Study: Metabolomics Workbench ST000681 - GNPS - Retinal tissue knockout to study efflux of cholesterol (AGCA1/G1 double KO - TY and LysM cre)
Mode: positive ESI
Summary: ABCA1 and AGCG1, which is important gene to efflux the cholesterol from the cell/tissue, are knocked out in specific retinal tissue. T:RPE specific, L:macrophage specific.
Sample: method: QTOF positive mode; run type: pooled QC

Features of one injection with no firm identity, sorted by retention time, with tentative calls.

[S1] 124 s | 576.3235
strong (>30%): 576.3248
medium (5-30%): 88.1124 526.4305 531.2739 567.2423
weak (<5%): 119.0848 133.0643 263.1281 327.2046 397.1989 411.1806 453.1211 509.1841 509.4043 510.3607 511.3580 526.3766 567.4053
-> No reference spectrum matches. No formula scored well. By mass alone: 119.0848 C9H11+, 88.1124 C5H14N+.

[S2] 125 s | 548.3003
strong (>30%): 119.0850 [C9H11+] 531.2739 [C33H39O6+ (NH3 lost)] 548.2979 [C33H42NO6+ (precursor)]
medium (5-30%): 133.0644 [C9H9O+] 263.1275 [C15H19O4+] 307.1178 [C16H19O6+] 397.2013 [C24H29O5+ (C9H13NO lost)] 411.1810 [C24H27O6+ (C9H15N lost)]
weak (<5%): 235.1479 [C18H19+] 509.3821
-> Ion C33H42NO6+, likely [M+NH4]+ of C33H38O6; structure open.

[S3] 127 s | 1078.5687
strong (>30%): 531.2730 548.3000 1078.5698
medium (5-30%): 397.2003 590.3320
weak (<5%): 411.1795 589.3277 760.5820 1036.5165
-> Best ion formula, uncertain: C66H80NO12+. This ion alone may not settle the call. Some main peaks are unassigned, so the spectrum may be mixed.

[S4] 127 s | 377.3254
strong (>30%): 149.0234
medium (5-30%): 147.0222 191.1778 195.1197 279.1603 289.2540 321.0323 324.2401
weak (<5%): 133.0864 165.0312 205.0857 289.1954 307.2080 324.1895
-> Best ion formula, uncertain: C21H45O5+. This ion alone may not settle the call.

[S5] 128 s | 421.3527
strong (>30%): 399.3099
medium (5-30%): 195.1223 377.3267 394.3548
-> Best ion formula, uncertain: C23H49O6+. This scan alone may not settle the call. Some main peaks are unassigned, so the spectrum may be mixed.

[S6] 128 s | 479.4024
strong (>30%): 239.1496 [C10H23O6+] 421.3538 [C23H49O6+ (C2H6N2 lost)] 438.3791
medium (5-30%): 59.0631 177.1115 399.3084 449.3326 449.3609 [C23H49N2O6+ (C2H6 lost)] 479.4016 [C25H55N2O6+ (precursor)]
weak (<5%): 88.1128 195.1217 377.3372 [C20H45N2O4+ (C5H10O2 lost)] 403.3597
-> Best ion formula, uncertain: C25H55N2O6+. This ion alone may not settle the call.

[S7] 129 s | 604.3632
strong (>30%): 184.0728 524.3719 [C26H55NO7P+ (C2HNaO2 lost)] 534.2847 604.3612 [C28H56NNaO9P+ (precursor)]
medium (5-30%): 74.0980 506.3602 551.3245 551.4218
weak (<5%): 119.0845 551.3068
-> Best ion formula, uncertain: C28H56NNaO9P+. This ion alone may not settle the call.

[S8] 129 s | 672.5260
strong (>30%): 672.5278 [C34H74NO11+ (precursor)]
medium (5-30%): 133.0859 [C6H13O3+] 459.2814 [C20H43O11+] 524.3697 534.2862 604.3609
weak (<5%): 89.0602 [C4H9O2+] 177.1123 [C8H17O4+] 184.0736 [C9H12O4+•] 221.1392 [C10H21O5+] 265.1672 309.1942 341.3089 371.2288 415.2574 506.3616 531.2769 546.3527 551.3066 655.4940 [C34H71O11+ (NH3 lost)]
-> Ion C34H74NO11+, likely [M+NH4]+ of C34H70O11; structure open. This scan alone may not settle the call.
Ranked candidates for C34H70O11 [M+NH4]+: CCCCCCCCCCCCCCOCCOCCOCCOCCOCCOCCOCCOCCOCCOCCO: 36%; not listed: 64%
